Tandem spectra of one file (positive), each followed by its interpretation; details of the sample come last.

Spectrum(title=1, pepmass=395.1674, charge="1+", ions=[(60.0447,0.39,"C2H6NO+"),(84.0444,0.38,"C4H6NO+"),(84.0810,0.48,"C5H10N+"),(101.0711,0.14,"C4H9N2O+"),(102.0553,0.15,"C4H8NO2+"),(105.0660,0.30,"C3H9N2O2+"),(110.0716,0.37,"C5H8N3+"),(129.1024,0.63,"C6H13N2O+"),(130.0501,0.28,"C5H8NO3+"),(147.0765,0.41,"C5H11N2O3+"),(176.0833,0.30,"C11H12O2+•"),(221.1029,0.88),(249.0983,1.00,"C11H13N4O3+"),(395.1675,0.62,"C16H23N6O6+ (precursor)")])
C16H23N6O6+; most likely C16H22N6O6 as [M+H]+. No structure assigned. The spectrum may be mixed. Elutes at 1.1 min. Collision energy 32.
Candidates for C16H22N6O6 [M+H]+, with the chance of each: NC(=O)CCC(NC(=O)C(Cc1cnc[nH]1)NC(=O)C1CCC(=O)N1)C(=O)O (in silico) 0.20 | something else 0.80

Spectrum(title=2, pepmass=373.1825, charge="1+", ions=[(70.0652,0.06,"C4H8N+"),(84.0448,0.05,"C4H6NO+"),(84.0807,0.08,"C5H10N+"),(112.0870,0.05,"C5H10N3+"),(115.0868,0.05,"C5H11N2O+"),(116.0707,0.04,"C5H10NO2+"),(129.1023,0.36,"C6H13N2O+"),(209.0912,0.06,"C8H11N5O2+•"),(222.1245,0.03,"C11H16N3O2+"),(240.1353,0.15,"C11H18N3O3+"),(251.1131,0.07,"C11H15N4O3+"),(268.1399,0.06,"C11H18N5O3+"),(286.1512,0.29,"C11H20N5O4+ (loss of C3H5NO2)"),(373.1813,1.00,"C14H25N6O6+ (precursor)")])
Ion formula probably C14H25N6O6+. The spectrum may be mixed. Elutes at 1.1 min. Collision energy 32.

Spectrum(title=3, pepmass=407.0431, charge="1+", ions=[(84.0444,0.21),(102.0550,0.16),(103.0581,0.02),(130.0501,0.13),(131.0538,0.03),(148.0604,0.07),(215.0162,1.00,"C6H8NaO7+"),(241.0821,0.11),(242.0837,0.04),(259.0921,0.24),(260.0954,0.12),(277.1046,0.02)])
C12H16NaO14+; most likely C6H8O7 as [2M+Na]+. No structure assigned. This ion alone may not settle the call. Elutes at 1.1 min. Collision energy 32.

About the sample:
Organism: Homo sapiens
MS platform: Thermo Q Exactive HF-X Orbitrap
Run details: clinical group: low semen quality; material: seminal plasma; birth outcome: Live birth; chromatography: Reversed phase; Acquity UPLC HSS T3 C18 (100 x 2.1mm, 1.8um)
Study: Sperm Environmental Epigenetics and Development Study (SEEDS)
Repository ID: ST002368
